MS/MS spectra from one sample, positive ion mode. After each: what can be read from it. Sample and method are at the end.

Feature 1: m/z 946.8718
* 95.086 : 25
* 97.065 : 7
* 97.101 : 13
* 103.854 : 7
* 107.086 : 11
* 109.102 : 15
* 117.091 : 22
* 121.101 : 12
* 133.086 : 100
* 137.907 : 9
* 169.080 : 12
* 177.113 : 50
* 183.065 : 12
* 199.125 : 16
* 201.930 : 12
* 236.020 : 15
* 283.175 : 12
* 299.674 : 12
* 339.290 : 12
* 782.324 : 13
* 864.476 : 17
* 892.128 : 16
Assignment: Ion formula probably C60H114NO6+. Elutes at 12.8 min. Collision energy 35.

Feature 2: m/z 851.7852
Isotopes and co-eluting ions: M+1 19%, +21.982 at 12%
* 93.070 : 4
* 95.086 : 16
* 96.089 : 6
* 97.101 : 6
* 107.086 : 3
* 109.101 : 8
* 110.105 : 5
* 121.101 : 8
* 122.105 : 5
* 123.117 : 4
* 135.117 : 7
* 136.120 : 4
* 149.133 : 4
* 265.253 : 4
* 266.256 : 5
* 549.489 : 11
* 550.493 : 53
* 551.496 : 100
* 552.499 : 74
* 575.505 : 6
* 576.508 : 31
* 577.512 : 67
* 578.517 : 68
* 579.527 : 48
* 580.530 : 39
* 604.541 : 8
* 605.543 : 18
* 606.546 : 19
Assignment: Ion formula probably C52H103N2O6+. Another ion of the same compound would help confirm this. Elutes at 12.4 min. Collision energy 35.

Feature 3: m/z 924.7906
* 95.086 : 35 "C7H11+"
* 97.101 : 10 "C7H13+"
* 107.086 : 11 "C8H11+"
* 109.101 : 28 "C8H13+"
* 121.101 : 12 "C9H13+"
* 133.086 : 24
* 135.117 : 9 "C10H15+"
* 177.113 : 11
* 277.217 : 13 "C18H29O2+"
* 313.275 : 9 "C19H37O3+"
* 467.375 : 36 "C28H51O5+"
* 491.374 : 18 "C30H51O5+"
* 493.390 : 45 "C30H53O5+"
* 507.405 : 26 "C31H55O5+"
* 533.421 : 28
* 575.504 : 21 "C37H67O4+"
* 577.520 : 100 "C37H69O4+"
* 589.484 : 26
* 591.500 : 12 "C37H67O5+"
* 599.505 : 8
* 603.534 : 14 "C39H71O4+"
* 607.495 : 11 "C37H67O6+"
* 615.500 : 42
* 625.520 : 17
* 633.509 : 27
* 747.614 : 19
* 855.744 : 21
* 871.739 : 13 "C55H99O7+"
Assignment: Ion formula probably C55H106NO9+. Elutes at 12.7 min. Collision energy 35.

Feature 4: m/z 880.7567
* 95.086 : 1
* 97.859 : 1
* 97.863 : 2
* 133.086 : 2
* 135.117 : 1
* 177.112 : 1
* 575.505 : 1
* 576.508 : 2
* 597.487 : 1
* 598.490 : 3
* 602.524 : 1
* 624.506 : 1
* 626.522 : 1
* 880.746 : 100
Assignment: Small ions: 135.117 C10H15+, 95.086 C7H11+. Elutes at 12.4 min. Collision energy 35.

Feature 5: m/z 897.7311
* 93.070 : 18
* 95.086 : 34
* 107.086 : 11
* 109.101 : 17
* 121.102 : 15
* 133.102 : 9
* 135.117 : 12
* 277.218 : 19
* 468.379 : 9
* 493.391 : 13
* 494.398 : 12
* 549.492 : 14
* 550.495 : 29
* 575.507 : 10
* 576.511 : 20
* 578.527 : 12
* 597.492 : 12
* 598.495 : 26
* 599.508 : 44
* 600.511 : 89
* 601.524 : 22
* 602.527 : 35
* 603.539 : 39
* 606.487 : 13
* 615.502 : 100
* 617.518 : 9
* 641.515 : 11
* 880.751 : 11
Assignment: Small ions: 135.117 C10H15+, 121.102 C9H13+, 109.101 C8H13+, 107.086 C8H11+, 95.086 C7H11+, 93.070 C7H9+. Elutes at 12.8 min. Collision energy 35.

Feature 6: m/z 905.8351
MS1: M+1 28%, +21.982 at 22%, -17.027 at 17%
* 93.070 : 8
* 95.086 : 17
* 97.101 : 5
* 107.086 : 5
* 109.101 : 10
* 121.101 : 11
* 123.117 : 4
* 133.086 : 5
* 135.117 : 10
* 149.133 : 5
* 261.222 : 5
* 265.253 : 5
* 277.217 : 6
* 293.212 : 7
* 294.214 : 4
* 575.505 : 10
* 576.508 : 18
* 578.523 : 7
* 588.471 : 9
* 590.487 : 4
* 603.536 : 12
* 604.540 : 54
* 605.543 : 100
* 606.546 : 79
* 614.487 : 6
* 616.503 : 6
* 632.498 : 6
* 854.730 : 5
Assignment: Ion formula probably C57H110NO6+. What was isolated is the M+1 isotope of that ion. Elutes at 12.8 min. Collision energy 35.

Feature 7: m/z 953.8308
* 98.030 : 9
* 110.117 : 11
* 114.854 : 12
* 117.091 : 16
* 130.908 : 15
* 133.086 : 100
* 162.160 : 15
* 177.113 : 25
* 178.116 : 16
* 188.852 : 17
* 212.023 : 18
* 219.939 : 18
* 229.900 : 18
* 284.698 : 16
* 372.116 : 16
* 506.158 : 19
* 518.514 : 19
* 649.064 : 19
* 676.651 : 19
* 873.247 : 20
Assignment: Small ions: 162.160 C7H20N3O+. The spectrum may be mixed. Elutes at 12.9 min. Collision energy 35.

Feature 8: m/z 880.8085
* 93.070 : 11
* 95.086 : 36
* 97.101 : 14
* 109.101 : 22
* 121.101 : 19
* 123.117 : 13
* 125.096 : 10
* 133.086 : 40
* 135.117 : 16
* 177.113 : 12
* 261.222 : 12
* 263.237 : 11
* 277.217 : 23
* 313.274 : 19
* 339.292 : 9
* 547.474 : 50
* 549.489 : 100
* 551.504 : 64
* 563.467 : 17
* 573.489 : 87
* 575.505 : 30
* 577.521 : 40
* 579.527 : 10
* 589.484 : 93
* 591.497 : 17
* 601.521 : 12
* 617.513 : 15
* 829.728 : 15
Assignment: Small ions: 135.117 C10H15+, 125.096 C8H13O+, 123.117 C9H15+, 121.101 C9H13+, 109.101 C8H13+, 97.101 C7H13+, 95.086 C7H11+, 93.070 C7H9+. Elutes at 12.8 min. Collision energy 35.

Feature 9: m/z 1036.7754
* 111.117 : 4 "C8H15+"
* 117.091 : 15 "C6H13O2+"
* 131.071 : 4 "C6H11O3+"
* 133.086 : 66
* 177.112 : 25 "C8H17O4+"
* 192.022 : 4
* 221.139 : 8 "C10H21O5+"
* 265.166 : 7 "C12H25O6+"
* 283.176 : 5 "C12H27O7+"
* 309.191 : 4 "C14H29O7+"
* 341.343 : 12 "C22H45O2+"
* 363.019 : 4
* 385.368 : 10 "C24H49O3+"
* 406.401 : 4
* 471.996 : 4
* 522.785 : 4
* 536.842 : 4
* 688.852 : 6
* 1019.746 : 25 "C52H107O18+"
* 1036.773 : 100 "precursor"
Assignment: [M+NH4]+ of C52H106O18; a weak lead is CCCCCCCCCCCCCCCCCCOCCOCCOCCOCCOCCOCCOCCOCCOCCOCCOCCOCCOCCOCCOCCOCCOCCO or something close to it. Elutes at 12.8 min. Collision energy 35.
Structure candidates for C52H106O18 [M+NH4]+, most likely first: CCCCCCCCCCCCCCCCCCOCCOCCOCCOCCOCCOCCOCCOCCOCCOCCOCCOCCOCCOCCOCCOCCOCCO: 0.17 | something else: 0.83

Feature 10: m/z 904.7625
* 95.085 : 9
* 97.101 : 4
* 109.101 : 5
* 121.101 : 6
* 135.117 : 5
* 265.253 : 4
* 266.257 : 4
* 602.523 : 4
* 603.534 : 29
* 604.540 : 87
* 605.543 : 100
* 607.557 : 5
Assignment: Ion formula probably C55H102NO8+. A better scan would help confirm this. Elutes at 12.9 min. Collision energy 35.

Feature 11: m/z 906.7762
* 93.070 : 11 "C7H9+"
* 95.086 : 27 "C7H11+"
* 97.101 : 8 "C7H13+"
* 107.086 : 11 "C8H11+"
* 109.101 : 16 "C8H13+"
* 121.101 : 15 "C9H13+"
* 123.117 : 8 "C9H15+"
* 135.117 : 14 "C10H15+"
* 147.117 : 8 "C11H15+"
* 149.133 : 9 "C11H17+"
* 259.206 : 8 "C18H27O+"
* 261.222 : 15 "C18H29O+"
* 265.253 : 8 "C18H33O+"
* 277.217 : 32 "C18H29O2+"
* 313.275 : 10 "C19H37O3+"
* 339.291 : 10 "C21H39O3+"
* 573.489 : 28 "C37H65O4+"
* 575.505 : 41 "C37H67O4+"
* 577.521 : 100 "C37H69O4+"
* 589.484 : 71 "C37H65O5+"
* 591.500 : 15 "C37H67O5+"
* 599.505 : 25
* 601.521 : 13 "C39H69O4+"
* 603.537 : 13 "C39H71O4+"
* 615.500 : 68
* 617.514 : 8 "C39H69O5+"
* 853.728 : 15 "C55H97O6+"
* 855.744 : 14
Assignment: Ion formula probably C55H104NO8+. Elutes at 12.6 min. Collision energy 35.

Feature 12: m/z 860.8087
* 95.086 : 18 "C7H11+"
* 97.101 : 14 "C7H13+"
* 109.101 : 14 "C8H13+"
* 111.117 : 12 "C8H15+"
* 117.091 : 18 "C6H13O2+"
* 121.101 : 13 "C9H13+"
* 133.086 : 100
* 135.117 : 15 "C10H15+"
* 177.112 : 37
* 261.222 : 15 "C18H29O+"
* 277.217 : 38 "C18H29O2+"
* 341.342 : 28 "C22H45O2+"
* 385.369 : 18 "C24H49O3+"
* 547.473 : 31 "C35H63O4+"
* 549.488 : 42 "C35H65O4+"
* 561.451 : 35
* 561.526 : 39 "C37H69O3+"
* 563.503 : 15 "C36H67O4+"
* 563.542 : 35 "C37H71O3+"
* 571.475 : 13
* 575.504 : 47 "C37H67O4+"
* 587.468 : 34
* 587.542 : 28 "C39H71O3+"
* 589.483 : 52
* 589.557 : 36 "C39H73O3+"
* 601.521 : 13
* 615.499 : 21
* 843.641 : 57
Assignment: Ion formula probably C55H106NO5+. The spectrum may be mixed. Elutes at 13.2 min. Collision energy 35.

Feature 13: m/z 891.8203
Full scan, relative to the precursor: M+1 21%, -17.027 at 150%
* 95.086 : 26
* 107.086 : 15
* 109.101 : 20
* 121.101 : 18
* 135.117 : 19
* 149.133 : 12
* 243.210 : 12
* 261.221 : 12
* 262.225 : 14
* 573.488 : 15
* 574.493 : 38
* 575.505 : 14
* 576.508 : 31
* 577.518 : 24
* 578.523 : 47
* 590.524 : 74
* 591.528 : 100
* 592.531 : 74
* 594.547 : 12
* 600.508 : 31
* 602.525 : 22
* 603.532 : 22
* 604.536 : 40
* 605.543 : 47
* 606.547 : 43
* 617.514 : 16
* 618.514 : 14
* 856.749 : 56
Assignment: The ion is C56H108NO6+. What was isolated is the M+1 isotope of that ion. Elutes at 12.7 min. Collision energy 35.

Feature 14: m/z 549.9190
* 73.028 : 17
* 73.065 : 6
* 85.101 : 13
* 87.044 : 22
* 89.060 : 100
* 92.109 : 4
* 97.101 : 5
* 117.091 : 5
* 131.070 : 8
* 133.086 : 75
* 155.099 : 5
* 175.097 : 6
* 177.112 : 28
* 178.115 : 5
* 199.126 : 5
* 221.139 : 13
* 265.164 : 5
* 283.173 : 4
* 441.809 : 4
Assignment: Small ions: 131.070 C6H11O3+, 89.060 C4H9O2+, 87.044 C4H7O2+, 85.101 C6H13+, 73.065 C4H9O+, 73.028 C3H5O2+. Often a marker: 89.060 (polyethylene glycol unit); isomers are possible. The spectrum may be mixed. Elutes at 12.8 min. Collision energy 35.

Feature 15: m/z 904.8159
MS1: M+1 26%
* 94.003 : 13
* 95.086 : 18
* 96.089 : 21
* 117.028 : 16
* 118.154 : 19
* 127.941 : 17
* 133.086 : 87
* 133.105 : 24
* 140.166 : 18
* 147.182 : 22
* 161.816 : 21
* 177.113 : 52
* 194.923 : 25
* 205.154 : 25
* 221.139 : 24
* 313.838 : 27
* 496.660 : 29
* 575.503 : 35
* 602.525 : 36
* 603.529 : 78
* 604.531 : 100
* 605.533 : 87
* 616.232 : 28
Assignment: Ion formula probably C57H108NO6+. What was isolated is the M+2 isotope of that ion. Elutes at 12.4 min. Collision energy 35.

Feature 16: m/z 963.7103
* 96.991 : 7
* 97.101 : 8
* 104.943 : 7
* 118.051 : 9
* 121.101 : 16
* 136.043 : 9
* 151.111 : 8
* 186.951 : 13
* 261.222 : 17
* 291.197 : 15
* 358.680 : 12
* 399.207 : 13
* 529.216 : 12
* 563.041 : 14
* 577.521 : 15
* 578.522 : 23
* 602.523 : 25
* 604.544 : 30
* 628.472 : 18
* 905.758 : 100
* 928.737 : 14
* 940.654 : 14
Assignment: Small ions: 121.101 C9H13+, 97.101 C7H13+. Elutes at 12.6 min. Collision energy 35.

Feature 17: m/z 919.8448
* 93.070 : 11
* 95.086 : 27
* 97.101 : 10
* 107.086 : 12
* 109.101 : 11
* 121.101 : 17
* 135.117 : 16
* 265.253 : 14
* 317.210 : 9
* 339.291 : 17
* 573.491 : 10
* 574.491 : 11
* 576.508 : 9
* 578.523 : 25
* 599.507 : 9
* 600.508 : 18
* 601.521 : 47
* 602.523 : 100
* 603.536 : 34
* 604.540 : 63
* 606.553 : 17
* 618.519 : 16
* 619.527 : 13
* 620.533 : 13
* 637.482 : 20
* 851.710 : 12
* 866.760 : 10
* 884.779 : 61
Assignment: Small ions: 135.117 C10H15+, 121.101 C9H13+, 109.101 C8H13+, 107.086 C8H11+, 97.101 C7H13+, 95.086 C7H11+, 93.070 C7H9+. Elutes at 12.6 min. Collision energy 35.

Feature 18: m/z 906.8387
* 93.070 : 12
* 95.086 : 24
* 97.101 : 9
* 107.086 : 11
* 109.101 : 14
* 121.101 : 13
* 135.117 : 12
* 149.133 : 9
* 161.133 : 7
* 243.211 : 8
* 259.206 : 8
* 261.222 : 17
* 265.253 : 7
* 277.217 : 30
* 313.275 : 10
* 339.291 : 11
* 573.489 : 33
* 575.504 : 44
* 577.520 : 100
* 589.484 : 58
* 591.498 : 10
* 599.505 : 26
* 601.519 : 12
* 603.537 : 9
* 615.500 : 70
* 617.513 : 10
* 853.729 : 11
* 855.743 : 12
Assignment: Ion formula probably C57H110NO6+. The spectrum may be mixed. Elutes at 13.1 min. Collision energy 35.

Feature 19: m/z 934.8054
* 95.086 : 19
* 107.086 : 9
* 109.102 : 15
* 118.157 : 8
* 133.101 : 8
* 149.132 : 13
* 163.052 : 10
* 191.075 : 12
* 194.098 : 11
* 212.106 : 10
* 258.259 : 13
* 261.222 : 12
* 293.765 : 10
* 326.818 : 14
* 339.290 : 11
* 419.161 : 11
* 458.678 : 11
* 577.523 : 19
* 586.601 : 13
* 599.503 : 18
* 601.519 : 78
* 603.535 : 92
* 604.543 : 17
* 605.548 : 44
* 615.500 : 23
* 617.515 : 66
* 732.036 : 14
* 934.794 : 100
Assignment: Small ions: 149.132 C11H17+, 109.102 C8H13+, 107.086 C8H11+, 95.086 C7H11+. Elutes at 12.9 min. Collision energy 35.

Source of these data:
Organism or sample type: Homo sapiens
MS platform: Obitrap ID-X Tribrid
This injection: time: 2-10 days (fresh, pre-placement); material: tibial bone; method: reversed-phase C18, positive ESI, lipidomics; clinical group: deceased body donor; decomposition stage: Fresh
Study: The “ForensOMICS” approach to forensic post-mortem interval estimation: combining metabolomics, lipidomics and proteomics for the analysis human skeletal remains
